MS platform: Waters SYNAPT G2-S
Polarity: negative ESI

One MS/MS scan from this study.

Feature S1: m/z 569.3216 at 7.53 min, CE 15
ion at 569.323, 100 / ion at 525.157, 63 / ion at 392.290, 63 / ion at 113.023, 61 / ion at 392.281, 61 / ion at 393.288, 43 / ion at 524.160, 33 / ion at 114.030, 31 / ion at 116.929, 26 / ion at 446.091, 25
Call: Mass differences fit C6H8O6 to 393.288.
